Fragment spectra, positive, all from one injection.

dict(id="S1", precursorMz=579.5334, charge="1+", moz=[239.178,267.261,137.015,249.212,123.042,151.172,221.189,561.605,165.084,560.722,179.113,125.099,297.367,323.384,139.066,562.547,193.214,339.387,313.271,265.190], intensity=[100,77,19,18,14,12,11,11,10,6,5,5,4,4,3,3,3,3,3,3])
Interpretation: The ion is C37H71O4+. This scan alone may not settle the call. RT = 3797 s

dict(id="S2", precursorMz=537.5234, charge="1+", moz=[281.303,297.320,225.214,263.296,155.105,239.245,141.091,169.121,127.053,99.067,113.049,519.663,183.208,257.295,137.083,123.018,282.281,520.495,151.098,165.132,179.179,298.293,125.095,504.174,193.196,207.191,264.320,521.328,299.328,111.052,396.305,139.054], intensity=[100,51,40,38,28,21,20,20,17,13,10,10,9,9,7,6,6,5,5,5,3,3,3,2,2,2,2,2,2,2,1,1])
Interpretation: Low-mass fragments fit 141.091 C8H13O2+, 99.067 C3H7N4+. Formula: undetermined. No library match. RT = 3799 s

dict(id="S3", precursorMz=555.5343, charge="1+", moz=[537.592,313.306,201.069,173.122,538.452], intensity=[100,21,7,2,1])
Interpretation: Ion formula probably C35H71O4+. This scan alone may not settle the call. Some main peaks are unassigned, so the spectrum may be mixed. RT = 3801 s

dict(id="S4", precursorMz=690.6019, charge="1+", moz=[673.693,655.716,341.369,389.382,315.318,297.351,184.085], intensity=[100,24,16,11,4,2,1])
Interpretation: The ion is C43H80NO5+. This scan alone may not settle the call. Some main peaks are unassigned, so the spectrum may be mixed. RT = 3804 s

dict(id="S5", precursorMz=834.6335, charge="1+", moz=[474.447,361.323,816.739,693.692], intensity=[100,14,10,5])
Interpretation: Ion formula probably C49H89NO7P+. This scan alone may not settle the call. RT = 3806 s

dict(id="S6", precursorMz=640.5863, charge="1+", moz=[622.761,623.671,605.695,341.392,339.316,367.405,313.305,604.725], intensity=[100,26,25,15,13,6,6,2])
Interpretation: Ion formula probably C39H78NO5+. Some main peaks are unassigned, so the spectrum may be mixed. RT = 3807 s

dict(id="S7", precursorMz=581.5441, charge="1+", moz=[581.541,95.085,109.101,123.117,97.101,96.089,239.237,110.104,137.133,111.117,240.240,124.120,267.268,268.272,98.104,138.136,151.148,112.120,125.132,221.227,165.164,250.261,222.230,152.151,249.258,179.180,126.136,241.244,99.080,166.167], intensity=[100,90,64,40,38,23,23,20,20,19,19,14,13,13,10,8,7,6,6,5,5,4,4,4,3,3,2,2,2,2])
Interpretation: Low-mass fragments fit 165.164 C12H21+, 151.148 C11H19+, 137.133 C10H17+, 125.132 C9H17+, 123.117 C9H15+, 111.117 C8H15+, 109.101 C8H13+, 97.101 C7H13+, 95.085 C7H11+. Formula: undetermined. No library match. RT = 3808 s

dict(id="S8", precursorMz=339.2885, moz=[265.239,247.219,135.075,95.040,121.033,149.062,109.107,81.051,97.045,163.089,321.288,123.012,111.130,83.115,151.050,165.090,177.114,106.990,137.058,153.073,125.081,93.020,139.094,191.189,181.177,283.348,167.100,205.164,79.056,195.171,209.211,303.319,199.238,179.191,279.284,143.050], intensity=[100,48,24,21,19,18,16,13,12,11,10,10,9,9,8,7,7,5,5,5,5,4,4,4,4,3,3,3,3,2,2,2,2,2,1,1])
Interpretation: The ion is C21H39O3+. This scan alone may not settle the call. Some main peaks are unassigned, so the spectrum may be mixed. RT = 3813 s

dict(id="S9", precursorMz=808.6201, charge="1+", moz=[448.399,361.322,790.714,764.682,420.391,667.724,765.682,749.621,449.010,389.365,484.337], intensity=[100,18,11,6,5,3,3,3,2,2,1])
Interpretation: Ion formula probably C47H87NO7P+. RT = 3815 s

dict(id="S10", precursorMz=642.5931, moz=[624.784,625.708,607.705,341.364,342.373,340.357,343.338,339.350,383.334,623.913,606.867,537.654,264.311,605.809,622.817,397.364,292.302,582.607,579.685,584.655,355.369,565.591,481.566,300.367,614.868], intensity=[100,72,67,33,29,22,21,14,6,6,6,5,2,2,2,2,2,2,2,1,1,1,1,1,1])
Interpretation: Ion formula probably C39H78NO5+. What was isolated is the M+2 isotope of that ion. RT = 3816 s

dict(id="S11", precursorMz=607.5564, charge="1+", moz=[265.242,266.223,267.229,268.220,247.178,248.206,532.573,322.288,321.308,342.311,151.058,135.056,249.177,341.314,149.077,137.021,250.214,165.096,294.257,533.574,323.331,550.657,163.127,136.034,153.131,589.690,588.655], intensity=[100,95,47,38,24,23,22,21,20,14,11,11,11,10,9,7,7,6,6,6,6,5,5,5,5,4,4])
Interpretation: Ion formula probably C39H73O4+. What was isolated is the M+2 isotope of that ion. RT = 3821 s

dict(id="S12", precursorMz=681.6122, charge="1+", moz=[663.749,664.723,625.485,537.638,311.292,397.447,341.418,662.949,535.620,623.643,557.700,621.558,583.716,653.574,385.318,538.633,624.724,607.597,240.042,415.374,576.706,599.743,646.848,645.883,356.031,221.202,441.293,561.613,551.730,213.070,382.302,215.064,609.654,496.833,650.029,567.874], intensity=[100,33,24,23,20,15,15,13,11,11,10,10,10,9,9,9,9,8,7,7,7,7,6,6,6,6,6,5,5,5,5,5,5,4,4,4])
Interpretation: Reads as inorganic or metal-containing ion. Confidence 0.65. RT = 3821 s

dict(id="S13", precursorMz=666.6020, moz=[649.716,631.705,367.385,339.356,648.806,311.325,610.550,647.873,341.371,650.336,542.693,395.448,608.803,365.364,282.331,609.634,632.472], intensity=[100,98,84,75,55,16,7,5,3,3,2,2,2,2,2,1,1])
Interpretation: Ion formula probably C41H80NO5+. Some main peaks are unassigned, so the spectrum may be mixed. RT = 3823 s

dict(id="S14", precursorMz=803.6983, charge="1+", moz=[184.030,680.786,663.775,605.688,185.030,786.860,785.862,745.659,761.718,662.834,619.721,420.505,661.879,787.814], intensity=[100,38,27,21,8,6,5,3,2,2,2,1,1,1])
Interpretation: Ion formula probably C46H96N2O6P+. This scan alone may not settle the call. RT = 3831 s

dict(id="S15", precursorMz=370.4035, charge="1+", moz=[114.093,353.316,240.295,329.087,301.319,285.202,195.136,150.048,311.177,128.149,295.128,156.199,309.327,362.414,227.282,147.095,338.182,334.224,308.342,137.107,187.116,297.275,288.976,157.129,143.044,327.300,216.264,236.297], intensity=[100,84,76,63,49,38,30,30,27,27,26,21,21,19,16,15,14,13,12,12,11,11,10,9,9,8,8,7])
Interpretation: The ion is C24H52NO+. This scan alone may not settle the call. Some main peaks are unassigned, so the spectrum may be mixed. RT = 3833 s

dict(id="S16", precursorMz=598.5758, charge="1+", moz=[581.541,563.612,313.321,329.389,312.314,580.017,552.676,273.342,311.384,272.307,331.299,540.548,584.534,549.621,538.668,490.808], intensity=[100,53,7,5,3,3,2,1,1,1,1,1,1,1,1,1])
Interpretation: Ion C37H76NO4+, likely [M+NH4]+ of C37H72O4; structure open. RT = 3834 s

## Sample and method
Organism: Homo sapiens
MS platform: LTQ Orbitrap Velos
Method: lipidomics, positive mode
Material: Calu-3 2B4 cells
Time: 0 hours
Treatment: mock infection
Title: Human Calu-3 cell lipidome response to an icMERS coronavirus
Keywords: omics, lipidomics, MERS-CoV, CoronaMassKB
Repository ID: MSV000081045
